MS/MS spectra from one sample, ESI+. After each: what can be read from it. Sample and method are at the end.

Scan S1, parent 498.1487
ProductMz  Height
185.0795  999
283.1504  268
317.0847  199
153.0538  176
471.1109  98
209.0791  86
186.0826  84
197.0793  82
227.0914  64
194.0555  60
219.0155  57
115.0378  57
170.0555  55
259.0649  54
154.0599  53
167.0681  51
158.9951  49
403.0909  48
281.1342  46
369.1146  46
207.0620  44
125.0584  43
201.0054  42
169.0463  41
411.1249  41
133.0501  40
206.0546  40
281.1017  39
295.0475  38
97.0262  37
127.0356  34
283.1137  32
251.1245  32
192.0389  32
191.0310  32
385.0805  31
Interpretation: By mass alone: 153.0538 C8H9O3+, 115.0378 C5H7O3+. Retention 189 s.

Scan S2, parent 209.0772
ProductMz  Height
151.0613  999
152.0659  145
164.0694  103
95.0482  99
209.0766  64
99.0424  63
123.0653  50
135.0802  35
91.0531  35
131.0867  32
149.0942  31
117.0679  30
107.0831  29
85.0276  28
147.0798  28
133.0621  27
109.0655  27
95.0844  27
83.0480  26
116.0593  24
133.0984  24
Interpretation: Tentative composition C9H14NaO4+. Another ion of the same compound would help confirm this. Much of the strong signal is not assigned to this ion. Retention 194 s.

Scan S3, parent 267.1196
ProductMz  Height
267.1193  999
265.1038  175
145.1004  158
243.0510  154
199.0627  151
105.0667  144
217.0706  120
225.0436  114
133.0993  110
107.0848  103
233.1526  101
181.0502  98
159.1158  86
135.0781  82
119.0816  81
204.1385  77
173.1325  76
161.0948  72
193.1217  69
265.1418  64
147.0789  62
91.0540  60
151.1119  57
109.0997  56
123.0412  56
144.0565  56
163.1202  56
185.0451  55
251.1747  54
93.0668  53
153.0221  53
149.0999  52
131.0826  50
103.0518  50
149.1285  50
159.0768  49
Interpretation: Tentative composition C12H20NaO5+. This spectrum alone may not be enough to confirm it. Retention 194 s.

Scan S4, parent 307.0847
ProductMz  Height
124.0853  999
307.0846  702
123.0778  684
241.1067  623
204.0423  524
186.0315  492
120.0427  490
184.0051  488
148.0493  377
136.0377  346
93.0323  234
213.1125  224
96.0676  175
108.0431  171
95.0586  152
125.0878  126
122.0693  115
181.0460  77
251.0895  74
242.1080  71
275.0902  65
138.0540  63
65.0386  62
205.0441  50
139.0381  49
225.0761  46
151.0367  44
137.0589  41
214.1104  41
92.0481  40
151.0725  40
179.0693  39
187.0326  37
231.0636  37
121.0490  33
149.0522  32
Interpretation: Likely Cc1cc(C)nc(NS(=O)(=O)c2ccc(NC=O)cc2)n1 (C13H14N4O3S, [M+H]+). Class: Benzene and substituted derivatives. (p = 0.71). Retention 195 s.
Peak formulas, by exact mass: m/z 307.0846 C13H15N4O3S+ (precursor) | m/z 241.1067 C13H13N4O+ | m/z 225.0761 C12H9N4O+ | m/z 213.1125 C12H13N4+ | m/z 204.0423 C6H10N3O3S+ | m/z 186.0315 C6H8N3O2S+ (piece *S(=O)(=O)Nc1nc(C)cc(C)n1) | m/z 184.0051 C7H6NO3S+ (piece *S(=O)(=O)c1ccc(NC=O)cc1) | m/z 151.0367 C8H7O3+ | m/z 148.0493 C7H6N3O+ | m/z 139.0381 C7H7O3+ | m/z 138.0540 C7H8NO2+ | m/z 137.0589 C8H9O2+ | m/z 136.0377 C7H6NO2+ | m/z 124.0853 C6H10N3+ (piece *Nc1nc(C)cc(C)n1) | m/z 123.0778 C6H9N3+• | m/z 122.0693 C6H8N3+ (piece *Nc1nc(C)cc(C)n1) | m/z 120.0427 C7H6NO+ (piece *c1ccc(NC=O)cc1) | m/z 108.0431 C6H6NO+ | m/z 95.0586 C5H7N2+ | m/z 93.0323 C6H5O+ | m/z 92.0481 C6H6N+ | m/z 65.0386 C5H5+
Possible structures for C13H14N4O3S [M+H]+ (probability): Cc1cc(C)nc(NS(=O)(=O)c2ccc(NC=O)cc2)n1: 0.71 | not listed: 0.29

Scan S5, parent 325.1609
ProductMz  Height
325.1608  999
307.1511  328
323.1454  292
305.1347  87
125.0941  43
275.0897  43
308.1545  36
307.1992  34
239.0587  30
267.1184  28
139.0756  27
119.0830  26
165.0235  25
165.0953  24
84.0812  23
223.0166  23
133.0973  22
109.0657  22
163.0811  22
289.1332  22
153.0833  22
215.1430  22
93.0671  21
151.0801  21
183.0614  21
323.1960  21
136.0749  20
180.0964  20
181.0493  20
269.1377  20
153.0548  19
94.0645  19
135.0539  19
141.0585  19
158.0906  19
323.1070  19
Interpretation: Composition C15H26NaO6+; not identified further. A better scan would help confirm this. Retention 198 s.

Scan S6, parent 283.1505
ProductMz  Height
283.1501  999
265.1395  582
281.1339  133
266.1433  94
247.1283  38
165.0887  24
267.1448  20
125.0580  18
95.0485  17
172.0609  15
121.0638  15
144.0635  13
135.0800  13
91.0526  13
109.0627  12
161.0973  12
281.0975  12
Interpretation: Tentative composition C13H24NaO5+. Possibly formed in the source. (p = 0.71). Retention 202 s.
Peak formulas, by exact mass: m/z 283.1501 C13H24NaO5+ (precursor) | m/z 265.1395 C13H22NaO4+ | m/z 165.0887 C10H13O2+

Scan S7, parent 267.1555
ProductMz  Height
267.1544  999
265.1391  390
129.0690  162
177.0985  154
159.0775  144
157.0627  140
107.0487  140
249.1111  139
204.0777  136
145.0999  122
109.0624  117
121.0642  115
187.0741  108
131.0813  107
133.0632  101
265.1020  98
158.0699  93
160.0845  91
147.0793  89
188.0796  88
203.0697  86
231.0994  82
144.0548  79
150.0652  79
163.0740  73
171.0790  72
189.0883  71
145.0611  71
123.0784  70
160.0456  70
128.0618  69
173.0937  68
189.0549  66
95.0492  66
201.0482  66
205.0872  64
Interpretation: By mass alone: 160.0845 C9H10N3+. Tentative formulas, best first: C11H19N6O2+ (72% of fragment height). Retention 206 s.

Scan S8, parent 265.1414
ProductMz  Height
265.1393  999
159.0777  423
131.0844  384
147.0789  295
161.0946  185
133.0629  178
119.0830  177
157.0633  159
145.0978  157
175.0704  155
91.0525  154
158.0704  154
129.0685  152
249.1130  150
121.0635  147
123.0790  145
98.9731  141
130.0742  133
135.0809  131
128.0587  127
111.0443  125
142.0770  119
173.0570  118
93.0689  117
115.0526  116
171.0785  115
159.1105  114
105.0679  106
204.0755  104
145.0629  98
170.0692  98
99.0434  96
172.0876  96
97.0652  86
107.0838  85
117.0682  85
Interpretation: Tentative composition C15H21O4+. (p = 0.57). Retention 209 s.
Peak formulas, by exact mass: m/z 265.1393 C15H21O4+ (precursor) | m/z 204.0755 C12H12O3+• | m/z 172.0876 C12H12O+• | m/z 171.0785 C12H11O+ | m/z 161.0946 C11H13O+ | m/z 158.0704 C11H10O+• | m/z 147.0789 C10H11O+ | m/z 145.0629 C10H9O+ | m/z 142.0770 C11H10+• | m/z 133.0629 C9H9O+ | m/z 131.0844 C10H11+ | m/z 129.0685 C10H9+ | m/z 123.0790 C8H11O+ | m/z 121.0635 C8H9O+ | m/z 117.0682 C9H9+ | m/z 115.0526 C9H7+ | m/z 107.0838 C8H11+ | m/z 105.0679 C8H9+ | m/z 99.0434 C5H7O2+ | m/z 93.0689 C7H9+ | m/z 91.0525 C7H7+

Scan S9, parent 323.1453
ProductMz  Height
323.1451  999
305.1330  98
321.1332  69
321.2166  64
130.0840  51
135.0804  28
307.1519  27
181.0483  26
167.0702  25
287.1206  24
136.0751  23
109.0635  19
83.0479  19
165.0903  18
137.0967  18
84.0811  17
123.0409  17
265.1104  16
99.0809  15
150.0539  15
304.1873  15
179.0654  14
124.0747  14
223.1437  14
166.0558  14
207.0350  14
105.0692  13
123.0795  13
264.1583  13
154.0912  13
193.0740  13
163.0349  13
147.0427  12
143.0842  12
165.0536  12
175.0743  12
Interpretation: Precursor loses H2O to 305.1330, 2 H2O to 287.1206. By mass alone: 165.0903 C10H13O2+, 143.0842 C11H11+, 136.0751 C8H10NO+, 124.0747 C7H10NO+, 123.0795 C8H11O+, 105.0692 C8H9+. Commonly read as 136.0751 (tyrosine immonium), though other structures fit. Retention 210 s.

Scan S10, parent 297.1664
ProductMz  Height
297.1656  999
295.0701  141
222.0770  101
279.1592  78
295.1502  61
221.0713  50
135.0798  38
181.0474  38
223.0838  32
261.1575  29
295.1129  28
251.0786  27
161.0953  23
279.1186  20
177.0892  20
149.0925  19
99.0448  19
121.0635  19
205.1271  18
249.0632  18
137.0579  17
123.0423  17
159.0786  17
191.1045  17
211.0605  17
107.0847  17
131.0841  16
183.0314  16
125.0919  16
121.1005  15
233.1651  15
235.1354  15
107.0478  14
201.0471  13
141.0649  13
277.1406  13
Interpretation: By mass alone: 131.0841 C10H11+, 121.1005 C9H13+, 107.0847 C8H11+. Retention 211 s.

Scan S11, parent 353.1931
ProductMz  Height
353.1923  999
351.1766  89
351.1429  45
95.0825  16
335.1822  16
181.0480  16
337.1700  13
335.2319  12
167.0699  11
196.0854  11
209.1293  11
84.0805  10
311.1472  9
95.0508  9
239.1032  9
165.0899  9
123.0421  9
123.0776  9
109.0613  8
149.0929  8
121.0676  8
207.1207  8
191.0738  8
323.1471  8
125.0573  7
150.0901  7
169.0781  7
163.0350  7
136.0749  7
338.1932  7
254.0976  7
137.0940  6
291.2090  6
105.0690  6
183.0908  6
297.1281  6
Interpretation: By mass alone: 150.0901 C9H12NO+, 136.0749 C8H10NO+, 105.0690 C8H9+, 84.0805 C5H10N+. Retention 212 s.

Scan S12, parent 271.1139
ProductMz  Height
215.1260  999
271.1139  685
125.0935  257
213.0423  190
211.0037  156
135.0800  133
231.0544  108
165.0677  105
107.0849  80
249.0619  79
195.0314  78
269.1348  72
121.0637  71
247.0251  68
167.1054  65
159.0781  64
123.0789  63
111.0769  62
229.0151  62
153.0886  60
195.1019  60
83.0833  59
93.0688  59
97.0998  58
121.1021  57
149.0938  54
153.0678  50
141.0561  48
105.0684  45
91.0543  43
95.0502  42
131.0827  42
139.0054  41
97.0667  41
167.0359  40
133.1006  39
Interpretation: By mass alone: 135.0800 C9H11O+, 107.0849 C8H11+, 97.0998 C7H13+, 93.0688 C7H9+. Retention 215 s.

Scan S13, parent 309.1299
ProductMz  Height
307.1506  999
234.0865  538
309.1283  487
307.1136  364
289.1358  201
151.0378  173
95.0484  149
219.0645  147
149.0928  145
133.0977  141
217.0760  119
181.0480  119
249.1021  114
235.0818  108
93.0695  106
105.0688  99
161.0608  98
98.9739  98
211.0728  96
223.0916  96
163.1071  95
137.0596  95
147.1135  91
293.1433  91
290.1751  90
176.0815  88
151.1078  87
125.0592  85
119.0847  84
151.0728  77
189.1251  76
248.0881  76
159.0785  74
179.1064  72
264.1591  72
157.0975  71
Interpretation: Tentative composition C14H22NaO6+. Retention 219 s.

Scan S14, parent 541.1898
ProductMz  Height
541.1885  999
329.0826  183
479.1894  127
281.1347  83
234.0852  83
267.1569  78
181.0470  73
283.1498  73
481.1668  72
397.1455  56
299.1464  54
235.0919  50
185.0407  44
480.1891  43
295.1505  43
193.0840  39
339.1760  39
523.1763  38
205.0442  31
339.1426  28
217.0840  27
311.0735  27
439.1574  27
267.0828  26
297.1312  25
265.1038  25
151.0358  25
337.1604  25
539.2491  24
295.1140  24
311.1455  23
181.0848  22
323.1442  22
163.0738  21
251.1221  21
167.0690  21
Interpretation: Precursor loses H2O to 523.1763, C2H4O2 to 481.1668, C12H20O10 to 217.0840. Retention 223 s.

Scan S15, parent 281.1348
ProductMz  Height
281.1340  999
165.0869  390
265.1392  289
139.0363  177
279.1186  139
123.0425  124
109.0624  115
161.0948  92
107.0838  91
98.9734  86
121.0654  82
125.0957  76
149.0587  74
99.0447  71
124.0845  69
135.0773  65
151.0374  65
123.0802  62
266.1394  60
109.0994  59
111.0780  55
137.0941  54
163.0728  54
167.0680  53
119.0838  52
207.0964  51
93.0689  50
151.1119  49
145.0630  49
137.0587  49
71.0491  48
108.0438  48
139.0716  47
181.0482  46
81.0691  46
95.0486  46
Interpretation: Precursor loses C6H10O4 to 135.0773. By mass alone: 125.0957 C8H13O+, 123.0802 C8H11O+, 119.0838 C9H11+, 109.0994 C8H13+, 108.0438 C6H6NO+, 107.0838 C8H11+, 95.0486 C6H7O+, 93.0689 C7H9+, 81.0691 C6H9+, 71.0491 C4H7O+. Retention 224 s.

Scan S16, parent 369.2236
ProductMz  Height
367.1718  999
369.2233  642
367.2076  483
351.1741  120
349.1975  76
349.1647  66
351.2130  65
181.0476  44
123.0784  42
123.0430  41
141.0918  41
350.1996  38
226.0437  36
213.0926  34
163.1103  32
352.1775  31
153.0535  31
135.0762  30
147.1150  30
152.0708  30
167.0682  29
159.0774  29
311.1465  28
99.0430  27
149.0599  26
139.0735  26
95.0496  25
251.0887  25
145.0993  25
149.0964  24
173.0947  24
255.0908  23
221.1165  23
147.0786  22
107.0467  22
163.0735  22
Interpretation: Tentative composition C18H34NaO6+. A better scan would help confirm this. Retention 225 s.

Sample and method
Source: Homo sapiens
Mass spectrometer: maXis
Preparation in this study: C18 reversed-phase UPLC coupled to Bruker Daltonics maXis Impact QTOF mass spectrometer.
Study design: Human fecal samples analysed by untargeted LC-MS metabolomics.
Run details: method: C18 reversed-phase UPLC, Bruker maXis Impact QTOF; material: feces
Study: ONR - Human- QTOF
Keywords: human, fecal
MassIVE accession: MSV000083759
